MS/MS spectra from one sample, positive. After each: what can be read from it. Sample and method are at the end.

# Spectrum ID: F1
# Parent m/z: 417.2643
> 291.1234	999 <C16H19O5+>
> 273.1130	596 <C16H17O4+>
> 221.0818	587 <C12H13O4+>
> 233.0812	508 <C13H13O4+>
> 215.0709	368 <C13H11O3+>
> 289.1439	322 <C17H21O4+>
> 203.0714	252 <C12H11O3+>
> 292.1269	165
> 293.1382	161
> 271.1341	158 <C17H19O3+>
END
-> Likely formula C25H36O5 ([M+H]+, ion C25H37O5+). Elutes at 500 s.
Candidates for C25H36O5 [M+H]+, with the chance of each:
0.38 Colupox a, CC(C)=CCC1(CC=C(C)C)C(=O)C(C(=O)C(C)C)=C2OC(C(C)(C)O)CC2=C1O
0.08 Garcinielliptone HD, CC(C)=CCC1(CC=C(C)C)C(=O)C2=C(OC(C(C)(C)O)C2)C(=C(O)C(C)C)C1=O
0.54 something else

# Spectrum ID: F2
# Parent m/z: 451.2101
> 327.0854	999 <C16H16NaO6+>
> 382.1754	882 <C21H27NaO5+•>
> 313.1046	858 <C16H18NaO5+>
> 383.1480	720 <C20H24NaO6+ loss of C5H8>
> 299.0894	578 <C15H16NaO5+>
> 451.2096	511 <C25H32NaO6+ (precursor)>
> 260.0658	289 <C12H13NaO5+•>
> 355.1562	285 <C21H23O5+ loss of C4H9NaO>
> 137.0957	229
> 384.1531	215
END
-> Tentative composition C25H32NaO6+. Elutes at 506 s.

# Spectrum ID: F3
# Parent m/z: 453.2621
> 327.1942	999 <C19H28NaO3+>
> 453.2624	755 <C26H38NaO5+ (precursor)>
> 285.1106	419 <C15H18NaO4+>
> 328.1974	210
> 271.1314	119 <C15H20NaO3+>
> 299.1259	95 <C16H20NaO4+>
> 286.1131	73
> 385.2016	48 <C21H30NaO5+ loss of C5H8>
> 315.1191	41
END
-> Likely formula C26H38O5 ([M+Na]+, ion C26H38NaO5+). Another ion of the same compound would help confirm this. Elutes at 511 s.

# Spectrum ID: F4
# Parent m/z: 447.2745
> 187.1492	999 <C14H19+>
> 205.1593	929 <C14H21O+>
> 249.1495	338 <C15H21O3+>
> 289.1449	177 <C17H21O4+>
> 231.1393	130 <C15H19O2+>
> 219.1369	129
> 188.1529	117
> 263.1293	97 <C15H19O4+>
> 147.1180	97 <C11H15+>
> 206.1633	94
END
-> Tentative composition C26H39O6+. Elutes at 512 s.

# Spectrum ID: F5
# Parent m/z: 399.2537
> 219.0659	999 <C12H11O4+>
> 275.1300	204 <C16H19O4+>
> 217.0870	140 <C13H13O3+>
> 220.0696	127
> 177.0194	108 <C9H5O4+>
> 195.0292	87
> 273.1497	72 <C17H21O3+>
> 257.1172	69 <C16H17O3+>
> 273.1148	49 <C16H17O4+>
END
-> Tentative composition C25H35O4+. Elutes at 514 s.

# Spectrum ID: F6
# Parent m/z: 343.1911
> 217.0870	999 <C13H13O3+>
> 289.1453	325 <C17H21O4+ loss of C4H6>
> 233.0825	181 <C13H13O4+>
> 271.1328	174 <C17H19O3+ loss of C4H8O>
> 273.1507	170 <C17H21O3+ loss of C4H6O>
> 175.0768	147 <C11H11O2+>
> 175.0410	135
> 218.0881	102
> 199.0752	67
> 163.0415	65
END
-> Tentative composition C21H27O4+. Elutes at 515 s.

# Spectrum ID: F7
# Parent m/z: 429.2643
> 305.1390	999 <C17H21O5+>
> 221.0815	739 <C12H13O4+>
> 233.0818	663 <C13H13O4+>
> 289.1440	461 <C17H21O4+>
> 307.1545	239 <C17H23O5+>
> 215.0712	211 <C13H11O3+>
> 306.1420	205
> 287.1279	167 <C17H19O4+>
> 217.0869	155 <C13H13O3+>
> 203.0715	150 <C12H11O3+>
END
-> Likely formula C26H36O5 ([M+H]+, ion C26H37O5+). Elutes at 516 s.

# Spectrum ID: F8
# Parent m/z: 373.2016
> 233.0813	999 <C13H13O4+>
> 289.1436	388 <C17H21O4+ loss of C5H8O>
> 205.0856	138
> 234.0808	111
> 191.0355	93 <C10H7O4+>
> 215.0707	77 <C13H11O3+>
> 235.1005	64
> 290.1500	62
> 191.0730	47
> 187.0765	41 <C12H11O2+>
END
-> Likely formula C22H28O5 ([M+H]+, ion C22H29O5+). Elutes at 516 s.

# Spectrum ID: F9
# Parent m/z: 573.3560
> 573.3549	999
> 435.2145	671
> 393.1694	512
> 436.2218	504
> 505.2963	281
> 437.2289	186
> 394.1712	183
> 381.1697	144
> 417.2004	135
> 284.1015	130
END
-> Precursor loses C5H8 to 505.2963. No confident formula. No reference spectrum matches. Elutes at 518 s.

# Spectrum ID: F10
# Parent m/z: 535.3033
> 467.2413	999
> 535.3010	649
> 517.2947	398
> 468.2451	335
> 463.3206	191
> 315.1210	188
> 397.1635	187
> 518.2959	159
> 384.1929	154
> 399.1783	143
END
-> Precursor loses H2O to 517.2947, C5H8 to 467.2413. No confident formula. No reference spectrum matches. Elutes at 519 s.

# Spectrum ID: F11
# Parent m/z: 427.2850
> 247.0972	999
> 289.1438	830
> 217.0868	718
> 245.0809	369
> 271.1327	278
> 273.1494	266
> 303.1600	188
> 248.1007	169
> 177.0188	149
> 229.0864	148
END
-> Formula candidates: C27H39O4+ 0.85. Under C27H39O4+: fragments: 303.1600 C18H23O4+, 289.1438 C17H21O4+, 273.1494 C17H21O3+, 247.0972 C14H15O4+, 245.0809 C14H13O4+, 229.0864 C14H13O3+, 217.0868 C13H13O3+, 177.0188 C9H5O4+. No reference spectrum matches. Elutes at 526 s.

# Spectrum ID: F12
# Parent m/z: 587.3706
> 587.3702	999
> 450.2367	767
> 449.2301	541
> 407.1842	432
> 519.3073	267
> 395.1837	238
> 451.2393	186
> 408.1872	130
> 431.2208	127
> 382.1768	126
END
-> Precursor loses C5H8 to 519.3073. Formula candidates: C33H51N2O7+ 0.32. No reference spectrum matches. Elutes at 531 s.

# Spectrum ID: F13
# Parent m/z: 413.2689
> 233.0814	999 <C13H13O4+>
> 235.0966	225 <C13H15O4+>
> 177.0200	146 <C9H5O4+>
> 219.1025	146 <C13H15O3+>
> 234.0847	140
> 291.1588	131
> 289.1424	124
> 231.0651	109 <C13H11O4+>
> 195.0300	99
> 287.1287	93 <C17H19O4+>
END
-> Tentative composition C26H37O4+. Elutes at 532 s.
Candidates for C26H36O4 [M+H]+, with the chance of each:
0.14 CC(C)=CCC1=C2OC(C)(C)C=CC2(CC=C(C)C)C(=O)C(C(=O)CC(C)C)=C1O
0.04 CCC(C)C(=O)C1=C(O)C(CC=C(C)C)=C2OC(C)(C)C=CC2(CC=C(C)C)C1=O (in silico)
0.82 something else

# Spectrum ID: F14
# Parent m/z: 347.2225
> 235.0971	999 <C13H15O4+>
> 217.0866	556 <C13H13O3+>
> 291.1602	412 <C17H23O4+ loss of C4H8>
> 236.1010	118
> 175.0399	102 <C10H7O3+>
> 218.0898	76
> 175.0763	75 <C11H11O2+>
> 292.1626	59
> 273.1475	44
END
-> [M+H]+ of C21H30O4; a weak lead is Deoxyhumulone, CC(C)=CCc1c(O)c(CC=C(C)C)c(O)c(C(=O)CC(C)C)c1O or something close to it. Elutes at 534 s.
Candidates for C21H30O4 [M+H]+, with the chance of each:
0.26 Deoxyhumulone, CC(C)=CCc1c(O)c(CC=C(C)C)c(O)c(C(=O)CC(C)C)c1O
0.13 deoxyadlupulone, CCC(C)C(=O)c1c(O)c(CC=C(C)C)c(O)c(CC=C(C)C)c1O
0.61 something else

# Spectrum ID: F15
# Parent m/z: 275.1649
> 163.0396	999 <C9H7O3+>
> 219.1024	579 <C13H15O3+ loss of C4H8>
> 135.0445	227 <C8H7O2+>
> 181.0502	181
> 164.0432	97
> 177.0556	75 <C10H9O3+ loss of C7H14>
> 220.1049	59
END
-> Tentative composition C17H23O3+. Elutes at 535 s.
Candidates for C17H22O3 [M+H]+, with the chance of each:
0.21 Nervogenic acid, CC(C)=CCc1cc(C(=O)O)cc(CC=C(C)C)c1O
0.79 something else

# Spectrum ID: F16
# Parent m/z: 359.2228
> 219.1019	999 <C13H15O3+>
> 163.0400	439 <C9H7O3+>
> 220.1060	117
> 275.1645	87 <C17H23O3+ loss of C5H8O>
> 181.0506	82 <C9H9O4+>
> 235.0975	65 <C13H15O4+>
> 217.0860	49 <C13H13O3+>
> 164.0430	43
END
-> Likely formula C22H30O4 ([M+H]+, ion C22H31O4+). Elutes at 536 s.

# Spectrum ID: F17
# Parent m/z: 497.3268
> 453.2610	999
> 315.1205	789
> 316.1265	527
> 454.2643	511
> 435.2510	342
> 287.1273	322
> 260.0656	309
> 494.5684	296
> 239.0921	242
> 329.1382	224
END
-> No confident formula. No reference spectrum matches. Elutes at 538 s.

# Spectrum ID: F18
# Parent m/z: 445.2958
> 303.1598	999 <C18H23O4+>
> 217.0867	917 <C13H13O3+>
> 285.1490	291 <C18H21O3+>
> 273.1488	229 <C17H21O3+>
> 304.1617	211
> 218.0905	132
> 175.0392	93 <C10H7O3+>
> 243.1028	92 <C15H15O3+>
> 175.0754	92 <C11H11O2+>
> 205.0867	62 <C12H13O3+>
END
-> Likely formula C27H40O5 ([M+H]+, ion C27H41O5+). Elutes at 547 s.

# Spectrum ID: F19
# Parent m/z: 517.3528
> 377.2336	999 <C22H33O5+>
> 393.2278	852 <C22H33O6+>
> 235.0984	380 <C13H15O4+>
> 321.1696	308 <C18H25O5+>
> 394.2293	245
> 378.2355	234
> 289.1442	229 <C17H21O4+>
> 309.1699	222 <C17H25O5+>
> 291.1606	190 <C17H23O4+>
> 375.2189	171 <C22H31O5+>
END
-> Likely formula C31H48O6 ([M+H]+, ion C31H49O6+). Elutes at 558 s.

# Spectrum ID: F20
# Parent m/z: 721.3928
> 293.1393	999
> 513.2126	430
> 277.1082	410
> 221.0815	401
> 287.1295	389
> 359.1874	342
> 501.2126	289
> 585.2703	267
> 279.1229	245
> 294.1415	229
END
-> Formula candidates: C37H57N2O12+ 0.09. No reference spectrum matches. Elutes at 563 s.

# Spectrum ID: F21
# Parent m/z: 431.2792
> 275.1297	999 <C16H19O4+>
> 217.0858	825
> 257.1178	691 <C16H17O3+>
> 273.1500	474 <C17H21O3+>
> 276.1315	203
> 229.1264	144
> 307.1529	134
> 289.1477	128
> 218.0886	101
> 258.1218	95
END
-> Tentative composition C26H39O5+. Elutes at 568 s.

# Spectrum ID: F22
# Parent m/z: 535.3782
> 343.1927	999 <C21H27O4+>
> 221.0816	409 <C12H13O4+>
> 203.0726	294
> 344.1951	251
> 285.1492	193 <C18H21O3+>
> 277.1438	188 <C16H21O4+>
> 341.2114	178 <C22H29O3+>
> 325.1834	147
> 219.1025	85 <C13H15O3+>
> 223.0950	82
END
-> Tentative composition C35H51O4+. Likely class: Prenol lipids. Elutes at 593 s.

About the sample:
Source given for the study: food fermentation metagenome
MS platform: maXis
Preparation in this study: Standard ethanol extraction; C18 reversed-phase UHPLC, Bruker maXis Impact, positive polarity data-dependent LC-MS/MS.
Run details: dose: 10 uL injection; method: maXis Impact, C18 RP-UHPLC, positive mode LC-MS/MS; extract: ethanol; material: Grain_mixtures_zoo_foods_other_plant; food description: Styrian Golding hops pellet
Title: GFOP - Food - Plate4 fermented
